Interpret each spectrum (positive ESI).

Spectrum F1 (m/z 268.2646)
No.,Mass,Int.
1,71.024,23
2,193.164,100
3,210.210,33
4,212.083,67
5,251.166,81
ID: Tentative composition C17H34NO+. Much of the strong signal is not assigned to this ion. Elutes at 409 s.

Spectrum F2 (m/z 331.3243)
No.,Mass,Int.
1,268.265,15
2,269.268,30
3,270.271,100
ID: Tentative composition C19H41N2O2+. What was isolated is the M+2 isotope of that ion. Elutes at 415 s.

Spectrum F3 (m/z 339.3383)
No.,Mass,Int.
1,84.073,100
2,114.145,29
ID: Tentative composition C21H43N2O+. A better scan would help confirm this. Much of the strong signal is not assigned to this ion. Elutes at 419 s.

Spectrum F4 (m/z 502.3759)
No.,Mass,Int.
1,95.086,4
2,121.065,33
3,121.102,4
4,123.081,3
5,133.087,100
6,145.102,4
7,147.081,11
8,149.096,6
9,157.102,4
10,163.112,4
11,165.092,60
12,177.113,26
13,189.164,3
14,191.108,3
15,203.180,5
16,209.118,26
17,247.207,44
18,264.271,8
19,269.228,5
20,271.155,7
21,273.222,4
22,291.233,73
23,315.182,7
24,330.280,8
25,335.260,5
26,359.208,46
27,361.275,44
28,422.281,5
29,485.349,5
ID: [M+NH4]+ of C27H48O7; a weak lead is CCCCCCCCCc1ccc(OCCOCCOCCOCCOCCOCCO)cc1 or something close to it. Estimated probability 0.51. Elutes at 423 s.
Possible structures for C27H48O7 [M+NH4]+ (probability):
- CCCCCCCCCc1ccc(OCCOCCOCCOCCOCCOCCO)cc1 (21%)
- CCCCCCC(C)(C)c1ccc(OCCOCCOCCOCCOCCOCCO)cc1 (9%)
- none of these (70%)

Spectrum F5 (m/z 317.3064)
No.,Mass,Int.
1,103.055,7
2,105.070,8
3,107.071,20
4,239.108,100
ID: Tentative composition C19H41O3+. A better scan would help confirm this. Elutes at 425 s.

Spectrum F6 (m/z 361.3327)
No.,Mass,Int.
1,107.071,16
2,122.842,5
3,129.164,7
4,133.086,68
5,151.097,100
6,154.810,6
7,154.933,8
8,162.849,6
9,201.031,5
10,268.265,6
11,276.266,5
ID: [M+H]+ of C21H44O4; a weak lead is 2-[2-(2-pentadecoxyethoxy)ethoxy]ethanol, CCCCCCCCCCCCCCCOCCOCCOCCO or something close to it. Class: Organooxygen compounds. Estimated probability 0.52. Elutes at 427 s.
Possible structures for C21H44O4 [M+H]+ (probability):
- 2-[2-(2-pentadecoxyethoxy)ethoxy]ethanol, CCCCCCCCCCCCCCCOCCOCCOCCO (39%)
- none of these (61%)

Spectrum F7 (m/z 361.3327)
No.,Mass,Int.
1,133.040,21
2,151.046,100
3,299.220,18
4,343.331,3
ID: The ion is C21H45O4+. A better scan would help confirm this. Much of the strong signal is not assigned to this ion. Elutes at 427 s.

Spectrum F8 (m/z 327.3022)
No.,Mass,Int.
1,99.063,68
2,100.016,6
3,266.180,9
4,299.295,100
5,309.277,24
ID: Tentative composition C19H39N2O2+. Elutes at 429 s.

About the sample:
Species: Homo sapiens
Instrument: LTQ Orbitrap Velos
Study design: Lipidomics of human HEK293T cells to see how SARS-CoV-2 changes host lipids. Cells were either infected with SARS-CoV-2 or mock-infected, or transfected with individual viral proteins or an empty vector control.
Material: cells
Strain: HEK293T
Time: 48 h
Data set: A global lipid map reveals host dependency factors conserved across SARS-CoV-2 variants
